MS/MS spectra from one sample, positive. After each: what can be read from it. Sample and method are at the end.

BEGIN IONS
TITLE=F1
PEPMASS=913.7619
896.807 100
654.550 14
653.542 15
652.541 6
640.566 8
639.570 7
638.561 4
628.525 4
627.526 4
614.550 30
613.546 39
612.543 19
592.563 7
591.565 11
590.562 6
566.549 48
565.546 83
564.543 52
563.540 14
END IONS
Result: Composition C59H102NaO5+; not identified further. Another ion of the same compound would help confirm this. Elutes at 641 s.

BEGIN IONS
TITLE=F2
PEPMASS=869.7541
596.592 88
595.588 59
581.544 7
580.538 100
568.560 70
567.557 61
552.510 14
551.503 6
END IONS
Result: Composition C54H102NaO6+; not identified further. Another ion of the same compound would help confirm this. Elutes at 644 s.

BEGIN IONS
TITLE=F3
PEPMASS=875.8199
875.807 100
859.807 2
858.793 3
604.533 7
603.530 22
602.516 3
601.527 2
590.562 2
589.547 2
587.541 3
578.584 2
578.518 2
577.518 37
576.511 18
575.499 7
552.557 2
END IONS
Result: Ion formula probably C55H107N2O5+. Another ion of the same compound would help confirm this. Confidence 0.89. Elutes at 646 s.

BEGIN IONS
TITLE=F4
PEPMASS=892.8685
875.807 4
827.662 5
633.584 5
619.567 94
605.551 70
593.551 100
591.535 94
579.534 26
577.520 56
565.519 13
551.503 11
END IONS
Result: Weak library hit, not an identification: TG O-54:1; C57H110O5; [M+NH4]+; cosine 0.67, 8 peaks. Elutes at 650 s.

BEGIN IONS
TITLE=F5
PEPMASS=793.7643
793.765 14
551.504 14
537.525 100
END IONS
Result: Composition C51H101O5+; not identified further. Likely class: Glycerolipids. Confidence 0.99. Elutes at 655 s.

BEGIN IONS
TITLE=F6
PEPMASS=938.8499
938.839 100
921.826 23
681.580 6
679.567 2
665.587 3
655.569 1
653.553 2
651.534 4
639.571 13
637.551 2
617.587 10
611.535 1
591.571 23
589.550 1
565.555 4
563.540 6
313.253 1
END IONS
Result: Likely formula C61H108O5 ([M+NH4]+, ion C61H112NO5+). A better scan would help confirm this. Confidence 0.90. Elutes at 657 s.

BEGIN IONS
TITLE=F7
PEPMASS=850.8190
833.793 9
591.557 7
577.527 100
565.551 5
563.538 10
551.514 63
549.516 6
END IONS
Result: Composition C54H108NO5+; not identified further. A better scan would help confirm this. Much of the strong signal is not assigned to this ion. Elutes at 663 s.

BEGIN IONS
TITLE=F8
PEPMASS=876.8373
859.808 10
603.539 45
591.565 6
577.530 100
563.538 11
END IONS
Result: Ion formula probably C56H110NO5+. A better scan would help confirm this. Much of the strong signal is not assigned to this ion. Elutes at 663 s.

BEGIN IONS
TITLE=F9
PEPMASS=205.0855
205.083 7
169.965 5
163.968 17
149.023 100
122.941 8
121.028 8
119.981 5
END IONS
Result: [M+H-H2O]+ of C12H14O4; probably Monobutyl phthalate, CCCCOC(=O)c1ccccc1C(=O)O or a near isomer. Likely class: Benzene and substituted derivatives. Confidence 0.83. Elutes at 665 s.
Candidates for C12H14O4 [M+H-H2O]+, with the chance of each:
- Monobutyl phthalate, CCCCOC(=O)c1ccccc1C(=O)O (40%)
- other (60%)

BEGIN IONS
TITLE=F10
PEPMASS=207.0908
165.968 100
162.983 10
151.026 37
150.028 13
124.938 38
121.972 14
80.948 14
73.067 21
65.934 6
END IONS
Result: Probably not a sample metabolite as such: calcium adduct ion, CaC8H18NONa+. Confidence 0.67. Elutes at 665 s.

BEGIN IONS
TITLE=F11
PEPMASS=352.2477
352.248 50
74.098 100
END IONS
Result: Composition C20H34NO4+; not identified further. A better scan would help confirm this. Elutes at 665 s.

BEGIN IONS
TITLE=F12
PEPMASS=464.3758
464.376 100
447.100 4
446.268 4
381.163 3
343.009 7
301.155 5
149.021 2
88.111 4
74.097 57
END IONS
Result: Ion formula probably C28H50NO4+. Likely class: Steroids and steroid derivatives. Confidence 0.76. Elutes at 670 s.

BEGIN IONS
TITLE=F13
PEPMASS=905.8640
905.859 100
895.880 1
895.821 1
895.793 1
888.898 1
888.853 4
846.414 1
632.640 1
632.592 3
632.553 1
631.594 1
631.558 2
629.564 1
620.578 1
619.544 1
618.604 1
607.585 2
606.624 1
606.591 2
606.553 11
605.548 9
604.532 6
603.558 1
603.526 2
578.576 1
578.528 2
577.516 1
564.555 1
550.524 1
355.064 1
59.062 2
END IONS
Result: Composition C57H113N2O5+; not identified further. Another ion of the same compound would help confirm this. Elutes at 672 s.

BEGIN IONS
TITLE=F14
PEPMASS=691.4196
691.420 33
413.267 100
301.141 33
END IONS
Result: Ion formula probably C40H60NaO8+. A better scan would help confirm this. Confidence 0.85. Elutes at 675 s.

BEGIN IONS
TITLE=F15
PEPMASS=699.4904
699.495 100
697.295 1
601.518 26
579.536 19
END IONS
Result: Likely formula C37H73O8P ([M+Na]+, ion C37H73NaO8P+). A better scan would help confirm this. Confidence 0.72. Elutes at 675 s.

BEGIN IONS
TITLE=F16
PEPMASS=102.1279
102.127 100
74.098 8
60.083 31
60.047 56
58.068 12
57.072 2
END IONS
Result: Ion formula probably C6H16N+. Elutes at 685 s.

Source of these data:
Source: Mus musculus
Treatment: adipocyte conditioned medium, palmitate + oleate
Genotype: RAGE knockout
Material: macrophages
Method: QTOF positive mode
Project: Metabolomics Workbench ST000684 - GNPS - Effect of fatty acids on macrophage (wild type versus knockout) lipid levels
Keywords: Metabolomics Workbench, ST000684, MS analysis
